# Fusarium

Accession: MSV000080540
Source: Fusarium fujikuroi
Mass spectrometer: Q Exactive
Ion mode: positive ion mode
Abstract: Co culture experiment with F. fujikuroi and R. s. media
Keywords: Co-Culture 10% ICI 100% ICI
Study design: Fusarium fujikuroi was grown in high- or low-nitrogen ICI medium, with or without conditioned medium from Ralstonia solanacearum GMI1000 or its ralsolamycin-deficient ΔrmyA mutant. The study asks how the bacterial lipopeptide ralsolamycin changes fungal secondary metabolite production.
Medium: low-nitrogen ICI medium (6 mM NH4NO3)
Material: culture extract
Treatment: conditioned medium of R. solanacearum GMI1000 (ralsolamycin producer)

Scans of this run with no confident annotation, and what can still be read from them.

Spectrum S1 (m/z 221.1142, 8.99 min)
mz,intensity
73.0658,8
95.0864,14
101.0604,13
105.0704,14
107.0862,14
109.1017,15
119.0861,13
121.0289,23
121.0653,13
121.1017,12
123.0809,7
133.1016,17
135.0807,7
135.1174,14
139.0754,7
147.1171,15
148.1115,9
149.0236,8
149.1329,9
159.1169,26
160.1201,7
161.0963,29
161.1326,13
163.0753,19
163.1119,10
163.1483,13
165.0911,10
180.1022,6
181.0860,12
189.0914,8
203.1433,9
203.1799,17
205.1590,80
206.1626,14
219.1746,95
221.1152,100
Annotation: Tentative composition C11H18NaO3+. The call may need more than this one scan.

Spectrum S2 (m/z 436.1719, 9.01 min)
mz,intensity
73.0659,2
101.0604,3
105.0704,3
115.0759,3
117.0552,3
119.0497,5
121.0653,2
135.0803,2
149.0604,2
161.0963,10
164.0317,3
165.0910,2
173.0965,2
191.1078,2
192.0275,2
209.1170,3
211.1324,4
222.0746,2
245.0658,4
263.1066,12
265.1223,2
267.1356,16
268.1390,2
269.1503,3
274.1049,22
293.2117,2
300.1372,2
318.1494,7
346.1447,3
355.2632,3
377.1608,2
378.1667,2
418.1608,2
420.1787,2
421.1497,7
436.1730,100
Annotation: Tentative composition C23H27NNaO6+. This ion alone may not settle the call. Confidence 0.50.

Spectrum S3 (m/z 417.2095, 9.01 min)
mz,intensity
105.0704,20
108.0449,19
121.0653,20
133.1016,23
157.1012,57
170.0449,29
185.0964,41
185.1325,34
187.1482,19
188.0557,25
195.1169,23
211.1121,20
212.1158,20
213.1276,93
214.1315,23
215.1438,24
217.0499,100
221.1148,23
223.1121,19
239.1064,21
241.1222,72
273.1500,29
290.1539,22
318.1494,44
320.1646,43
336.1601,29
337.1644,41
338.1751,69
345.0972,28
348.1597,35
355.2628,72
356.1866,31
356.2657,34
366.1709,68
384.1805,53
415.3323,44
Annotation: Probably not a sample metabolite as such: calcium adduct ion, CaC18H37N2O4S+. Confidence 0.58.

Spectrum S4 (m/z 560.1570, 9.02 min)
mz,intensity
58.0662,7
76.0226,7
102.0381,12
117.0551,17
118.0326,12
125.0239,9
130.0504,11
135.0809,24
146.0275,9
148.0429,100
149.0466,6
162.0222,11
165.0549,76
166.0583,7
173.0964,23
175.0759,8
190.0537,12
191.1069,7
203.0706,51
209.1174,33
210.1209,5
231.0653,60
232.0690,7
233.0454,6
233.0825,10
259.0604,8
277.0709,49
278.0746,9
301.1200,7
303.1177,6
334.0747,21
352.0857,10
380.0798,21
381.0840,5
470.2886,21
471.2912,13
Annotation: Ranked ion formulas (unconfirmed): C27H30NO10S+ (score 0.33, explains 92%). Small ions: 130.0504 C5H8NO3+, 125.0239 C6H5O3+, 117.0551 C5H9O3+.

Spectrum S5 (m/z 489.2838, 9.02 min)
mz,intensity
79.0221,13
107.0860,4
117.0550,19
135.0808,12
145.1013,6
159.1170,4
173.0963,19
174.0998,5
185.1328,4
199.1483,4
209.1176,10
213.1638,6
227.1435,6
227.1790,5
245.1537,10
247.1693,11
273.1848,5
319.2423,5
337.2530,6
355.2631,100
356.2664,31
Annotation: Tentative composition C28H41O7+. Confidence 0.79.

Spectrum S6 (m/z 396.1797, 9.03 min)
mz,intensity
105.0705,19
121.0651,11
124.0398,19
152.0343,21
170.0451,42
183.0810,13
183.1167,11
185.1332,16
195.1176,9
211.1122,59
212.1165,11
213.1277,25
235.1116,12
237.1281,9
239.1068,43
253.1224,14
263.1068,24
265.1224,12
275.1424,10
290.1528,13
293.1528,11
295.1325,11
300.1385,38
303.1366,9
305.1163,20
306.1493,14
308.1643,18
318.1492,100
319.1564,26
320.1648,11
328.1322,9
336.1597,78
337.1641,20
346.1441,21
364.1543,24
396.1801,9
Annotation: Ion C23H26NO5+, likely [M+H]+ of C23H25NO5; structure open. Confidence 0.79.

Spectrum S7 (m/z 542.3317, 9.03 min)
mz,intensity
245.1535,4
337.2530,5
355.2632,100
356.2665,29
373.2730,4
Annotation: The ion is C28H48NO9+. This ion alone may not settle the call. Some main peaks are unassigned, so the spectrum may be mixed.

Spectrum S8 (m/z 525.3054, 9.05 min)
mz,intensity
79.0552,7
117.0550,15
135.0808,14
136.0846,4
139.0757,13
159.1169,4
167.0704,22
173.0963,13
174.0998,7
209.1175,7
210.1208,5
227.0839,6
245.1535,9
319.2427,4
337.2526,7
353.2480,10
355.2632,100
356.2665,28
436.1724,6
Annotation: Tentative composition C28H45O9+. Confidence 0.51.

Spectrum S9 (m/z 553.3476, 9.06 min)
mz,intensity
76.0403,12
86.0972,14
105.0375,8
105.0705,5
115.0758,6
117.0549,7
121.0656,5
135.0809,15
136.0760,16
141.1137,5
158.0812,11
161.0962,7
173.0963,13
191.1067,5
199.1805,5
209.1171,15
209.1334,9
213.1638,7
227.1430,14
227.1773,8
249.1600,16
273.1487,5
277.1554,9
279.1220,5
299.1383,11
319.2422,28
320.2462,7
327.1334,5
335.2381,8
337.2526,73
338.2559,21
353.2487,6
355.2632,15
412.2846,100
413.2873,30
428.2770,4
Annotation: Tentative composition C29H49N2O8+. Confidence 0.56.

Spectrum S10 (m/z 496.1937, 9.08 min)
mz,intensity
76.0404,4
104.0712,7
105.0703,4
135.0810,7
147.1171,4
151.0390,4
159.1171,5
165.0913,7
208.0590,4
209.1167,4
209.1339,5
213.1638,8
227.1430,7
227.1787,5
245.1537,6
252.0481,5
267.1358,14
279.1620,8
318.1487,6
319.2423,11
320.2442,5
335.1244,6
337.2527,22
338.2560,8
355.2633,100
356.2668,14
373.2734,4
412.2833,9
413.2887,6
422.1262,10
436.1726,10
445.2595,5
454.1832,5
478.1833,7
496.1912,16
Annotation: Ion C25H31NNaO8+, likely [M+Na]+ of C25H31NO8; structure open. Some main peaks are unassigned, so the spectrum may be mixed.

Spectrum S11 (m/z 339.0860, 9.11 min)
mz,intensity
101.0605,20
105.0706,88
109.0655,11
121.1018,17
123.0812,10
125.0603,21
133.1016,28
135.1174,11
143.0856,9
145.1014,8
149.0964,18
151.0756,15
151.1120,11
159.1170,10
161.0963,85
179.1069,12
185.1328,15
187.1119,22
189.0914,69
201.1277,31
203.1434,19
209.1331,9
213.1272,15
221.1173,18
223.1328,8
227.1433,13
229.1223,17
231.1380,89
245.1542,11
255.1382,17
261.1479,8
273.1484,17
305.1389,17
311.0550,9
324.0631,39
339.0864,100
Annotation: Tentative composition C19H15O6+. This ion alone may not settle the call.

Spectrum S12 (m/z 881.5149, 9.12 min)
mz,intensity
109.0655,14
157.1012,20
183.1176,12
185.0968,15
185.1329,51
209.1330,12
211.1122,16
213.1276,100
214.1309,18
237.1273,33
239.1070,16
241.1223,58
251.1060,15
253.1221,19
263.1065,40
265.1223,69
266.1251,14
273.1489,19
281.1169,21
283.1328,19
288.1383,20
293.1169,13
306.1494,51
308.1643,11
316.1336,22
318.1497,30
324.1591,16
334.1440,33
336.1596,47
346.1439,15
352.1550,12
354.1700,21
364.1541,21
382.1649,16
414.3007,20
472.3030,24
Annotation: Small ions: 157.1012 C12H13+, 109.0655 C7H9O+.

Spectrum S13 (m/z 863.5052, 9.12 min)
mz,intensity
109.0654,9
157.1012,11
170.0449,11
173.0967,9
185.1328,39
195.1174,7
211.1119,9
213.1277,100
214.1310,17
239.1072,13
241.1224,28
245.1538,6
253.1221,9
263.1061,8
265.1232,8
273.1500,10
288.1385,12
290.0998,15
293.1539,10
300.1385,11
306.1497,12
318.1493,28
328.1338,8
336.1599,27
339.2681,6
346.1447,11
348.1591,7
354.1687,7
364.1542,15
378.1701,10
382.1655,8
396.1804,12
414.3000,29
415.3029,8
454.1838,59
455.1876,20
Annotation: Small ions: 157.1012 C12H13+, 109.0654 C7H9O+.

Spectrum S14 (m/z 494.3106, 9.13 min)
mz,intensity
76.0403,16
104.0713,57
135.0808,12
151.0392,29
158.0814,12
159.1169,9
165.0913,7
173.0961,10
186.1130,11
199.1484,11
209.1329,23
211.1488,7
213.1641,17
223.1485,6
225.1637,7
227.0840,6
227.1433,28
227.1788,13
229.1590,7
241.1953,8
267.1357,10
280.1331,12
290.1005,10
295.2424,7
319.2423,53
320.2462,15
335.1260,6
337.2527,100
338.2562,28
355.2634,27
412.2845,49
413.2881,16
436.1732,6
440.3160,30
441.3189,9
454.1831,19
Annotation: Ion C27H44NO7+, likely [M+H]+ of C27H43NO7; structure open. Confidence 0.78.
Ranked candidates for C27H43NO7 [M+H]+: CC(CCC(=O)NCC(=O)O)C1CCC2C3C(O)CC4CC(OC=O)CCC4(C)C3CC(O)C12C (in silico) 0.07 | CC(CCC(=O)NCC(=O)O)C1CCC2C3C(OC=O)CC4CC(O)CCC4(C)C3CC(O)C12C (in silico) 0.03 | not listed 0.90

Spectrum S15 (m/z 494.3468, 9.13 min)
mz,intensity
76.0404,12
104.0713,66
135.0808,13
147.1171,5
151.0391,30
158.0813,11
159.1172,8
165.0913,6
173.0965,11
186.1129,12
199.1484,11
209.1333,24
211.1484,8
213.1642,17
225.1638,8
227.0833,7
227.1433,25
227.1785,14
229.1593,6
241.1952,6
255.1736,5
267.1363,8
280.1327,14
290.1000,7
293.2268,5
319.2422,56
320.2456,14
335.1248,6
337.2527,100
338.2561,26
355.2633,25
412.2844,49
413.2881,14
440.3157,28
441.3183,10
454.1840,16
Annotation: The ion is C28H48NO6+. Class: Steroids and steroid derivatives. Confidence 1.00.

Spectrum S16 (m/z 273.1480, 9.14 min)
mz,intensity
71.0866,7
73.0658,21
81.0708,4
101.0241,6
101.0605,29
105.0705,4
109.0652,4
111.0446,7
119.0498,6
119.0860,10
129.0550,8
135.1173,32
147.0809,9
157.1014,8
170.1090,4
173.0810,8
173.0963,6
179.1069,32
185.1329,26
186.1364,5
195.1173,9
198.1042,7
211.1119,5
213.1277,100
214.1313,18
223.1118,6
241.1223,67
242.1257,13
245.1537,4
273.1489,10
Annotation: Ion C17H21O3+, likely [M+H]+ of C17H20O3; structure open. Confidence 0.79.
